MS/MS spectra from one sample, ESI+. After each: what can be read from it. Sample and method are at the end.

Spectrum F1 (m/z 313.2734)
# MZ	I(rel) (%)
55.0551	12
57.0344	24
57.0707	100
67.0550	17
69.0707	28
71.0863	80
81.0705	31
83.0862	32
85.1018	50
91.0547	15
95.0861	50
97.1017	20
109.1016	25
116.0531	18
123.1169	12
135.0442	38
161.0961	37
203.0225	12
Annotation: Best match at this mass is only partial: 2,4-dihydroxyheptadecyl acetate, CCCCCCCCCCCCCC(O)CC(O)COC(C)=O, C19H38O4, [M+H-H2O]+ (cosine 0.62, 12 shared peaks). Low-mass fragments fit 123.1169 C9H15+, 109.1016 C8H13+, 97.1017 C7H13+, 95.0861 C7H11+, 91.0547 C7H7+, 85.1018 C6H13+, 83.0862 C6H11+, 81.0705 C6H9+, 71.0863 C5H11+, 69.0707 C5H9+, 67.0550 C5H7+. Often a marker: 91.0547 (benzyl or tropylium); isomers are possible. Retention 34.4 min.

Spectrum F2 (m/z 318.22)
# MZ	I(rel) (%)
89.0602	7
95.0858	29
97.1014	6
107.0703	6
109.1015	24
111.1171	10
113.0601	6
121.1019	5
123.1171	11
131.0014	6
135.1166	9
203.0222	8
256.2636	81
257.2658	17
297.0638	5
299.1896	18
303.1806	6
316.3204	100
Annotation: Low-mass fragments fit 123.1171 C9H15+, 121.1019 C9H13+, 113.0601 C6H9O2+, 111.1171 C8H15+, 109.1015 C8H13+, 107.0703 C4H11O3+, 97.1014 C7H13+, 95.0858 C7H11+, 89.0602 C4H9O2+. Retention 34.4 min.

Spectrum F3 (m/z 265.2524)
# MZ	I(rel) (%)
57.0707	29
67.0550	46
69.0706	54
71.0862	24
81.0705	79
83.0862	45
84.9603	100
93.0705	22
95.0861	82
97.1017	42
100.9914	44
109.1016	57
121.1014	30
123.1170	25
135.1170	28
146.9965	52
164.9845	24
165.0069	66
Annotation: Low-mass fragments fit 135.1170 C10H15+, 123.1170 C9H15+, 121.1014 C9H13+, 109.1016 C8H13+, 97.1017 C7H13+, 95.0861 C7H11+, 93.0705 C7H9+, 83.0862 C6H11+, 81.0705 C6H9+, 71.0862 C5H11+, 69.0706 C5H9+, 67.0550 C5H7+. Retention 34.4 min.

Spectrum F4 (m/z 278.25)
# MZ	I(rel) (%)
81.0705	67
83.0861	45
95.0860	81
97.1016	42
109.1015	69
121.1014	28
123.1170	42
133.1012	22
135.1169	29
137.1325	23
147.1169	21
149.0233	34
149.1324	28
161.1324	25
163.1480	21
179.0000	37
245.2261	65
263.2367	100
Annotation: Low-mass fragments fit 123.1170 C9H15+, 121.1014 C9H13+, 109.1015 C8H13+, 97.1016 C7H13+, 95.0860 C7H11+, 83.0861 C6H11+, 81.0705 C6H9+. Retention 34.4 min.

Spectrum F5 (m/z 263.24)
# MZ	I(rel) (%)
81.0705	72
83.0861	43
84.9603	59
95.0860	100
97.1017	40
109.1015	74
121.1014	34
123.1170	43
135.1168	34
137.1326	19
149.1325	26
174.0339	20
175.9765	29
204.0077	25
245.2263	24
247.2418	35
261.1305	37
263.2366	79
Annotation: No confident match or formula. Retention 34.4 min.

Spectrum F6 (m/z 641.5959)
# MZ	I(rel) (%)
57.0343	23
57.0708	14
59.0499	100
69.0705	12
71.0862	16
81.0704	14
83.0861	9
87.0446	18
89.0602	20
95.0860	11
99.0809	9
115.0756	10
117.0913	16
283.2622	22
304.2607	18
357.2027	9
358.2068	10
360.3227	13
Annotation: Low-mass fragments fit 117.0913 C6H13O2+, 115.0756 C6H11O2+, 99.0809 C6H11O+, 95.0860 C7H11+, 89.0602 C4H9O2+, 87.0446 C4H7O2+, 83.0861 C6H11+, 81.0704 C6H9+, 71.0862 C5H11+, 69.0705 C5H9+, 59.0499 C3H7O+, 57.0343 C3H5O+. Often a marker: 89.0602 (polyethylene glycol unit); isomers are possible. Retention 34.4 min.

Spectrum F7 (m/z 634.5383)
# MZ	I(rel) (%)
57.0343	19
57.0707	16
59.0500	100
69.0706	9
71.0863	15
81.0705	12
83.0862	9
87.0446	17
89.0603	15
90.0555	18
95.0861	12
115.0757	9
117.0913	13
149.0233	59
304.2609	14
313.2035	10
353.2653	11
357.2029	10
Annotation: Low-mass fragments fit 117.0913 C6H13O2+, 115.0757 C6H11O2+, 95.0861 C7H11+, 90.0555 C3H8NO2+, 89.0603 C4H9O2+, 87.0446 C4H7O2+, 83.0862 C6H11+, 81.0705 C6H9+, 71.0863 C5H11+, 69.0706 C5H9+, 59.0500 C3H7O+, 57.0707 C4H9+, 57.0343 C3H5O+. Often a marker: 89.0603 (polyethylene glycol unit); isomers are possible. Retention 34.4 min.

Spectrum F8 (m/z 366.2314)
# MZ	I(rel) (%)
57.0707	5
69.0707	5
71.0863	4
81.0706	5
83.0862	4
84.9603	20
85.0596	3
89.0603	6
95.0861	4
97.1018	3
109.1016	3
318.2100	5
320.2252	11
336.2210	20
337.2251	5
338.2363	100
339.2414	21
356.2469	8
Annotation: Low-mass fragments fit 89.0603 C4H9O2+, 69.0707 C5H9+, 57.0707 C4H9+. Retention 34.4 min.

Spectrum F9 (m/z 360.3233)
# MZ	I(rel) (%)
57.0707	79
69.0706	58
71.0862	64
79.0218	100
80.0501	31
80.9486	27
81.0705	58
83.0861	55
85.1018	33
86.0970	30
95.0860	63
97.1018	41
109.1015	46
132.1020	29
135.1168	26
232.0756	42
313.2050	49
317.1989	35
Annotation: Low-mass fragments fit 135.1168 C10H15+, 109.1015 C8H13+, 97.1018 C7H13+, 95.0860 C7H11+, 86.0970 C5H12N+, 85.1018 C6H13+, 83.0861 C6H11+, 81.0705 C6H9+, 80.0501 C5H6N+, 71.0862 C5H11+, 69.0706 C5H9+, 57.0707 C4H9+. Often a marker: 86.0970 (leucine or isoleucine immonium); isomers are possible. Retention 34.4 min.

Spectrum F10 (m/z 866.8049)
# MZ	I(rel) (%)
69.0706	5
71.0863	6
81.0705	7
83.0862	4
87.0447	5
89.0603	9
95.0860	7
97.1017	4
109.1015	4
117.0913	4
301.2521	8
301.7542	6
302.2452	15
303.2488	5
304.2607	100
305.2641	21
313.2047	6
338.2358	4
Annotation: Low-mass fragments fit 95.0860 C7H11+, 89.0603 C4H9O2+, 87.0447 C4H7O2+, 81.0705 C6H9+, 71.0863 C5H11+. Retention 34.4 min.

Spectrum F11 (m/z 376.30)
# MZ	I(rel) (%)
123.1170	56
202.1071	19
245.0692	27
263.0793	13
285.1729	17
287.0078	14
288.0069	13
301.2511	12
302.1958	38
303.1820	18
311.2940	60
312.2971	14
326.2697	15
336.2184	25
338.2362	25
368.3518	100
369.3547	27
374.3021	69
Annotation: Low-mass fragments fit 123.1170 C9H15+. Retention 34.5 min.

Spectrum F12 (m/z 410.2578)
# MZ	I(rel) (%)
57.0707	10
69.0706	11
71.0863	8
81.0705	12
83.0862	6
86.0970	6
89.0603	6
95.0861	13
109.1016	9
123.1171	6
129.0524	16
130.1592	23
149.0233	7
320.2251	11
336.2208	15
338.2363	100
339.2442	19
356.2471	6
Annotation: Low-mass fragments fit 130.1592 C8H20N+, 123.1171 C9H15+, 109.1016 C8H13+, 95.0861 C7H11+, 89.0603 C4H9O2+, 86.0970 C5H12N+, 83.0862 C6H11+, 81.0705 C6H9+, 71.0863 C5H11+, 69.0706 C5H9+, 57.0707 C4H9+. Retention 34.5 min.

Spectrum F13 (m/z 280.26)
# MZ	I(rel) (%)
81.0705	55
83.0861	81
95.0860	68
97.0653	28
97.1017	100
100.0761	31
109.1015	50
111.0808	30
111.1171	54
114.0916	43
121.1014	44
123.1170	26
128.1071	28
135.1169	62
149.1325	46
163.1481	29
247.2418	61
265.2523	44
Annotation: No confident match or formula. Retention 34.5 min.

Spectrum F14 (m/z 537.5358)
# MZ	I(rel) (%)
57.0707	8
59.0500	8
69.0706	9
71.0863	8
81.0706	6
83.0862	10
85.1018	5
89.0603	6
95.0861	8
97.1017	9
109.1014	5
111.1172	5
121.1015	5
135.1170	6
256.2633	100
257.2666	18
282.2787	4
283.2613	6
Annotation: Low-mass fragments fit 135.1170 C10H15+, 111.1172 C8H15+, 97.1017 C7H13+, 95.0861 C7H11+, 89.0603 C4H9O2+, 83.0862 C6H11+, 81.0706 C6H9+, 71.0863 C5H11+, 69.0706 C5H9+, 59.0500 C3H7O+, 57.0707 C4H9+. Retention 34.5 min.

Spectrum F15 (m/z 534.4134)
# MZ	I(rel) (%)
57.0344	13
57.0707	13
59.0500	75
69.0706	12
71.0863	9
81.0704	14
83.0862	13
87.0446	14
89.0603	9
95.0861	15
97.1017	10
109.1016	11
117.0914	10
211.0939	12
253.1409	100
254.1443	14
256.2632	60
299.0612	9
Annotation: Low-mass fragments fit 117.0914 C6H13O2+, 109.1016 C8H13+, 97.1017 C7H13+, 95.0861 C7H11+, 89.0603 C4H9O2+, 87.0446 C4H7O2+, 83.0862 C6H11+, 81.0704 C6H9+, 71.0863 C5H11+, 69.0706 C5H9+, 59.0500 C3H7O+, 57.0707 C4H9+. Retention 34.5 min.

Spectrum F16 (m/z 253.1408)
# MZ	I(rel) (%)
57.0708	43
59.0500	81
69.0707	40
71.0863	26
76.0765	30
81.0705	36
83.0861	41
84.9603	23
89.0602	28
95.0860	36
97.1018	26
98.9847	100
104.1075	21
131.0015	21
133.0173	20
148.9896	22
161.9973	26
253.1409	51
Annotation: Low-mass fragments fit 104.1075 C5H14NO+, 97.1018 C7H13+, 95.0860 C7H11+, 89.0602 C4H9O2+, 83.0861 C6H11+, 81.0705 C6H9+, 76.0765 C3H10NO+, 71.0863 C5H11+, 69.0707 C5H9+, 59.0500 C3H7O+. Often a marker: 104.1075 (choline), 89.0602 (polyethylene glycol unit); isomers are possible. Retention 34.5 min.

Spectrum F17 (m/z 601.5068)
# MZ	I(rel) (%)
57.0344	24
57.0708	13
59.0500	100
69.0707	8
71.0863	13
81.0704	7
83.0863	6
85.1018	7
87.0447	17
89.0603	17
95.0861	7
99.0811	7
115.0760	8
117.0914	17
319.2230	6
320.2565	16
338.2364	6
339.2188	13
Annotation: Low-mass fragments fit 117.0914 C6H13O2+, 115.0760 C6H11O2+, 99.0811 C6H11O+, 95.0861 C7H11+, 89.0603 C4H9O2+, 87.0447 C4H7O2+, 85.1018 C6H13+, 83.0863 C6H11+, 81.0704 C6H9+, 71.0863 C5H11+, 69.0707 C5H9+, 59.0500 C3H7O+. Often a marker: 89.0603 (polyethylene glycol unit); isomers are possible. Retention 34.5 min.

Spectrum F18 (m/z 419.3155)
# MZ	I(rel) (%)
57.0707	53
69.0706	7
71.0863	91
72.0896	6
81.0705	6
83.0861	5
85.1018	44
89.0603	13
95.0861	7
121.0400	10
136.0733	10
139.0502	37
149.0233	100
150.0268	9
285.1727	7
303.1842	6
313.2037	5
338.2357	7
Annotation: Low-mass fragments fit 139.0502 C6H7N2O2+, 95.0861 C7H11+, 89.0603 C4H9O2+, 85.1018 C6H13+, 83.0861 C6H11+, 81.0705 C6H9+, 71.0863 C5H11+, 69.0706 C5H9+, 57.0707 C4H9+. Retention 34.5 min.

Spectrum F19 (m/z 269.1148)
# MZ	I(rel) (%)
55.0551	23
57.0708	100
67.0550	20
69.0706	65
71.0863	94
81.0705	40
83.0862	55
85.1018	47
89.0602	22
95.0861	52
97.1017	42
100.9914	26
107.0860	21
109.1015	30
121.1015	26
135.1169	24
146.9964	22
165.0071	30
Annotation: Low-mass fragments fit 135.1169 C10H15+, 121.1015 C9H13+, 109.1015 C8H13+, 107.0860 C8H11+, 97.1017 C7H13+, 95.0861 C7H11+, 89.0602 C4H9O2+, 85.1018 C6H13+, 83.0862 C6H11+, 81.0705 C6H9+, 71.0863 C5H11+, 69.0706 C5H9+, 67.0550 C5H7+. Often a marker: 89.0602 (polyethylene glycol unit); isomers are possible. Retention 34.5 min.

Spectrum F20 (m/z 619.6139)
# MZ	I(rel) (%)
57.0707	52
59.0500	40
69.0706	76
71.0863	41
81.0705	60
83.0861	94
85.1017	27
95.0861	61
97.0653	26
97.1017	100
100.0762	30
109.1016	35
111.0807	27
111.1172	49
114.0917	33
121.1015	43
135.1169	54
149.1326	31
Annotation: Low-mass fragments fit 149.1326 C11H17+, 135.1169 C10H15+, 121.1015 C9H13+, 114.0917 C6H12NO+, 111.1172 C8H15+, 111.0807 C7H11O+, 109.1016 C8H13+, 100.0762 C5H10NO+, 97.1017 C7H13+, 97.0653 C6H9O+, 95.0861 C7H11+, 85.1017 C6H13+, 83.0861 C6H11+, 81.0705 C6H9+, 71.0863 C5H11+, 69.0706 C5H9+, 59.0500 C3H7O+. Retention 34.5 min.

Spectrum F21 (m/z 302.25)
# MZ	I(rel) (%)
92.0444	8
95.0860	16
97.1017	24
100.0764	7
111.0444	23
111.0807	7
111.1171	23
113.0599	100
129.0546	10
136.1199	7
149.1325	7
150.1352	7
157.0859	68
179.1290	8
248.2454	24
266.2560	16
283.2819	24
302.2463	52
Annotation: Low-mass fragments fit 111.1171 C8H15+, 111.0807 C7H11O+, 100.0764 C5H10NO+, 97.1017 C7H13+, 95.0860 C7H11+. Retention 34.6 min.

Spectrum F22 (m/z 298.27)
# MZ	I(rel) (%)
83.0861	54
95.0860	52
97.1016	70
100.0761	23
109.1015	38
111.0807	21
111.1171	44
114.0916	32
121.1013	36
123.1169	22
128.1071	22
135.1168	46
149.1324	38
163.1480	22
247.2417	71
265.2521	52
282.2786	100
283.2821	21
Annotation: Low-mass fragments fit 97.1016 C7H13+, 95.0860 C7H11+, 83.0861 C6H11+. Retention 34.6 min.

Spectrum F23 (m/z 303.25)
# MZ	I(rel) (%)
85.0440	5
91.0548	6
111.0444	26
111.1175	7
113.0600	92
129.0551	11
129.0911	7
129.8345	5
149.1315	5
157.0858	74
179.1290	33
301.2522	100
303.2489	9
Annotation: Low-mass fragments fit 91.0548 C7H7+. Retention 34.6 min.

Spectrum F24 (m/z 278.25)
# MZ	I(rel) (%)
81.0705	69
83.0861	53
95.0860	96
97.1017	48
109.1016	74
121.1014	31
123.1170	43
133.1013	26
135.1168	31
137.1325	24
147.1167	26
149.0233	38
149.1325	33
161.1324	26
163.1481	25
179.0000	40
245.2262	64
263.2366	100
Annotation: Low-mass fragments fit 123.1170 C9H15+, 121.1014 C9H13+, 109.1016 C8H13+, 97.1017 C7H13+, 95.0860 C7H11+, 83.0861 C6H11+, 81.0705 C6H9+. Retention 34.6 min.

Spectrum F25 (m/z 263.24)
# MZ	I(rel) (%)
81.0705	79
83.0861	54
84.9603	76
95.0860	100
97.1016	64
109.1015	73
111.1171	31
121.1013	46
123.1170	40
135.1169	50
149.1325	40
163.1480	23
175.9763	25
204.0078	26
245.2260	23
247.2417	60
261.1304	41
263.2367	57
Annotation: Unknown. Retention 34.6 min.

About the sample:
Organism or sample type: Theonella swinhoei
Acquired on: Q Exactive
Study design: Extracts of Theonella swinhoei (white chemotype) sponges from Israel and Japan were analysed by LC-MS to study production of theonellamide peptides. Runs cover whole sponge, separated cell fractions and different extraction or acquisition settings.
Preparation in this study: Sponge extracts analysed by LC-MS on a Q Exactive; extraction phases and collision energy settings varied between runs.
Project: Theonella swinhoei (white chemotype)
MassIVE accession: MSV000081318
